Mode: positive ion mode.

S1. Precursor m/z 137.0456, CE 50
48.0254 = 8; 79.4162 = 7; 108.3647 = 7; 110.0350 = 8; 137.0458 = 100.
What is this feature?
The ion is C5H5N4O+. A better scan would help confirm this. Retention time: 8.2 min.

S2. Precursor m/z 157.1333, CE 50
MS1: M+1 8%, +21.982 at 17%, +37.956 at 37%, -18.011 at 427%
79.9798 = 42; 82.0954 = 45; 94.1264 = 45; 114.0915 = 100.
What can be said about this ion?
Best ion formula, uncertain: C8H17N2O+. Some main peaks are unassigned, so the spectrum may be mixed. Retention time: 8.2 min.

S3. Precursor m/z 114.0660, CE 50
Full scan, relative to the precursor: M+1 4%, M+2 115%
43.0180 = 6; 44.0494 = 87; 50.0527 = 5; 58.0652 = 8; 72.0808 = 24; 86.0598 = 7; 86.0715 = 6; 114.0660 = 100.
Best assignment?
Likely Creatinine, CN1CC(=O)NC1=N (C4H7N3O, [M+H]+). Retention time: 8.2 min.
Chance of each structure for C4H7N3O [M+H]+: Creatinine, CN1CC(=O)NC1=N (0.87); none of these (0.13)
Peaks: 114.0660 C4H8N3O+ (precursor); 86.0715 C3H8N3+ (loss of CO); 58.0652 C3H8N+ (loss of CN2O); 44.0494 C2H6N+ (loss of C2H2N2O); 43.0180 C2H3O+ (loss of C2H5N3)

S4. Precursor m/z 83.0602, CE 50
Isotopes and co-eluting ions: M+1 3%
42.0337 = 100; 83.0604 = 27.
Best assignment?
The ion is C4H7N2+. A better scan would help confirm this. Retention time: 8.2 min.
Peaks: 83.0604 C4H7N2+ (precursor); 42.0337 C2H4N+ (loss of C2H3N)

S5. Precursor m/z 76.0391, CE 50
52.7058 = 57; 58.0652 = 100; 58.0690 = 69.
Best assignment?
Best ion formula, uncertain: C2H6NO2+. A better scan would help confirm this. Some main peaks are unassigned, so the spectrum may be mixed. Retention time: 8.3 min.

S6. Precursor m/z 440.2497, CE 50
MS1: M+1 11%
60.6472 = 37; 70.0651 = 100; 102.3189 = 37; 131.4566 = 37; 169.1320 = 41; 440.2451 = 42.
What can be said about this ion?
C20H34N5O6+; most likely C20H33N5O6 as [M+H]+. No structure assigned. A better scan would help confirm this. Retention time: 8.3 min.
Chance of each structure for C20H33N5O6 [M+H]+: CC(C)C(N)C(=O)N1CCCC1C(=O)N1CCCC1C(=O)NC(CCC(N)=O)C(=O)O (in silico) (0.07); CC(C)C(NC(=O)C1CCCN1C(=O)C1CCCN1)C(=O)NC(CCC(N)=O)C(=O)O (in silico) (0.05); none of these (0.88)
Peaks: 440.2451 C20H34N5O6+ (precursor); 70.0651 C4H8N+

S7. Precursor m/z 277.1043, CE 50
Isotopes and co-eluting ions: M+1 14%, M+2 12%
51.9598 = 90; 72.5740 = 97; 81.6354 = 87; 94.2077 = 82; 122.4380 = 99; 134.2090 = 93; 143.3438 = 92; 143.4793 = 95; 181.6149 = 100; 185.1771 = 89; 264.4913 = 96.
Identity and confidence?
Best ion formula, uncertain: C10H22KO6+. This ion alone may not settle the call. Some main peaks are unassigned, so the spectrum may be mixed. Retention time: 8.3 min.

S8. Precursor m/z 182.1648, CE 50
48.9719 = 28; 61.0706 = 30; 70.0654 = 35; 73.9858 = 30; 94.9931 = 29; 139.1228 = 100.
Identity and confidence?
Best ion formula, uncertain: C10H20N3+. The spectrum may be mixed. Retention time: 8.3 min.
Peaks: 139.1228 C8H15N2+ (loss of C2H5N); 70.0654 C4H8N+ (loss of C6H12N2)

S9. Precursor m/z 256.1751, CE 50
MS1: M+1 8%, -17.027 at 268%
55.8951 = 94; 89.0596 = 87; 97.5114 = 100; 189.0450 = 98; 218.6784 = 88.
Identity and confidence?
The ion is C10H26NO6+. This ion alone may not settle the call. Some main peaks are unassigned, so the spectrum may be mixed. Retention time: 8.3 min.

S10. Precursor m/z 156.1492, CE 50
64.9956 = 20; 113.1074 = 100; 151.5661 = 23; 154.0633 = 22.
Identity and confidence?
The ion is C8H18N3+. The spectrum may be mixed. Retention time: 8.3 min.
Peaks: 113.1074 C6H13N2+ (loss of C2H5N)

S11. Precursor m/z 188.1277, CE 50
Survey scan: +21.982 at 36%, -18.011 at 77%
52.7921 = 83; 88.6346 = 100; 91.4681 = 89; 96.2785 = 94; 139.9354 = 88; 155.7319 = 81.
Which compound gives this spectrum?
Best ion formula, uncertain: C9H18NO3+. A better scan would help confirm this. Some main peaks are unassigned, so the spectrum may be mixed. Retention time: 8.3 min.

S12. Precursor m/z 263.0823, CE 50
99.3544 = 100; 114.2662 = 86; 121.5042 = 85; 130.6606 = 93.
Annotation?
Best ion formula, uncertain: C8H20KN2O3S+. This ion alone may not settle the call. Some main peaks are unassigned, so the spectrum may be mixed. The spectrum may be mixed. Retention time: 8.3 min.

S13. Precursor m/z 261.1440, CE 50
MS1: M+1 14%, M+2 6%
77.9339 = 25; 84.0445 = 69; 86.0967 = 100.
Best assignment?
Best ion formula, uncertain: C11H21N2O5+. Likely class: Carboxylic acids and derivatives. Retention time: 8.3 min.
Chance of each structure for C11H20N2O5 [M+H]+: gamma-Glu-Ile, CCC(C)C(NC(=O)CCC(N)C(=O)O)C(=O)O (0.28); 2-[[(4S)-4-amino-4-carboxybutanoyl]amino]hexanoic acid, CCCCC(NC(=O)CCC(N)C(=O)O)C(=O)O (0.13); Glu-Leu, CC(C)CC(NC(=O)C(N)CCC(=O)O)C(=O)O (0.07); gamma-Glutamylleucine, CC(C)CC(NC(=O)CCC(N)C(=O)O)C(=O)O (0.05); 2-[[(2S)-2-aminohexanoyl]amino]pentanedioic acid, CCCCC(N)C(=O)NC(CCC(=O)O)C(=O)O (0.04); none of these (0.43)
Peaks: 86.0967 C5H12N+ (loss of C6H9NO5); 84.0445 C4H6NO+ (loss of C7H15NO4)

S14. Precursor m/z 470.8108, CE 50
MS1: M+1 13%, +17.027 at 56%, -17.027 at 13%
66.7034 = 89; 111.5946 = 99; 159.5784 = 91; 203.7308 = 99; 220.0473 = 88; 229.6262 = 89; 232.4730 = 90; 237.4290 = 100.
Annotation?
Likely inorganic or metal-containing ion. A better scan would help confirm this. Retention time: 8.3 min.

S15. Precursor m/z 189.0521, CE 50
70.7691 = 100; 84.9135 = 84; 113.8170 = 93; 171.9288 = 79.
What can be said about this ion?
Best ion formula, uncertain: C6H14KO4+. This ion alone may not settle the call. Some main peaks are unassigned, so the spectrum may be mixed. Retention time: 8.3 min.

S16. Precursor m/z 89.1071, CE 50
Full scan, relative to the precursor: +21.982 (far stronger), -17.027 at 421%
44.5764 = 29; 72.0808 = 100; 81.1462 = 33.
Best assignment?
The ion is C4H13N2+. A better scan would help confirm this. Retention time: 8.3 min.
Chance of each structure for C4H12N2 [M+H]+: Putrescine, NCCCCN (0.13); 1,1-Dimethylethylenediamine, CN(C)CCN (0.04); N-Ethylethylenediamine, CCNCCN (0.03); none of these (0.80)
Peaks: 72.0808 C4H10N+ (loss of NH3)

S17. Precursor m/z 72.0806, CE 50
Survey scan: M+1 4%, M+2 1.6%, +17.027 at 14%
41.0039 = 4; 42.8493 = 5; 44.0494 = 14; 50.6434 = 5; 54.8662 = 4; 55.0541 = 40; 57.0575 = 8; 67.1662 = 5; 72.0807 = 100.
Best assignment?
C4H10N+; most likely C4H9N as [M+H]+. No structure assigned. Retention time: 8.3 min.
Chance of each structure: Pyrrolidine, C1CCNC1 as [M+H]+ (0.21); 1-amino-2-methylpropan-2-ol, CC(C)(O)CN as [M+H-H2O]+ (0.05); none of these (0.74)
Peaks: 72.0807 C4H10N+ (precursor); 55.0541 C4H7+ (loss of NH3); 44.0494 C2H6N+ (loss of C2H4)

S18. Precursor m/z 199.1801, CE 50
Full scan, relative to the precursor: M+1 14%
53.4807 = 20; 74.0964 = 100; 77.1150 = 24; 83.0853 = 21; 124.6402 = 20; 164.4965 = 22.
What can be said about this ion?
C11H23N2O+; most likely C11H22N2O as [M+H]+. No structure assigned. Likely class: Organic carbonic acids and derivatives. A better scan would help confirm this. Retention time: 8.3 min.
Chance of each structure for C11H22N2O [M+H]+: 3-cyclohexyl-1,1-diethylurea, CCN(CC)C(=O)NC1CCCCC1 (0.18); none of these (0.82)
Peaks: 83.0853 C6H11+ (loss of C5H12N2O); 74.0964 C4H12N+ (loss of C7H11NO)

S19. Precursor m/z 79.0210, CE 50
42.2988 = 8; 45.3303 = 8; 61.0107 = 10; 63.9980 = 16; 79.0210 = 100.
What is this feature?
Likely Dimethyl sulfoxide, C[S+](C)[O-] (C2H6OS, [M+H]+). Retention time: 8.3 min.
Chance of each structure for C2H6OS [M+H]+: Dimethyl sulfoxide, C[S+](C)[O-] (0.90); none of these (0.10)
Peaks: 79.0210 C2H7OS+ (precursor); 61.0107 C2H5S+ (loss of H2O)

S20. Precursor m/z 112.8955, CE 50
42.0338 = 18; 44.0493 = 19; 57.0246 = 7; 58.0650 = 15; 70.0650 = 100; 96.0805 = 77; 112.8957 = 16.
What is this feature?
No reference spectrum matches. No confident formula. The spectrum may be mixed. Retention time: 8.3 min.

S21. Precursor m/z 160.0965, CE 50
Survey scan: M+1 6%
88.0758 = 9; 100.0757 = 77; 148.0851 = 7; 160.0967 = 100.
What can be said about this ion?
C7H14NO3+; most likely C7H13NO3 as [M+H]+. No structure assigned. Retention time: 8.3 min.
Chance of each structure for C7H13NO3 [M+H]+: C2:0 N-Acyl 5-aminovaleric acid, CC(=O)NCCCCC(=O)O (0.30); none of these (0.70)
Peaks: 160.0967 C7H14NO3+ (precursor); 100.0757 C5H10NO+ (loss of C2H4O2); 88.0758 C4H10NO+ (loss of C3H4O2)

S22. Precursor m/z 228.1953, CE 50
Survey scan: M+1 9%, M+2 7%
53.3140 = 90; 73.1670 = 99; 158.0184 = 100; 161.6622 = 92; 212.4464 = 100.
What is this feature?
The ion is C13H26NO2+. A better scan would help confirm this. Some main peaks are unassigned, so the spectrum may be mixed. Retention time: 8.3 min.

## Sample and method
Mass spectrometer: Thermo Orbitrap Exploris 240
Run type: pooled QC
Sample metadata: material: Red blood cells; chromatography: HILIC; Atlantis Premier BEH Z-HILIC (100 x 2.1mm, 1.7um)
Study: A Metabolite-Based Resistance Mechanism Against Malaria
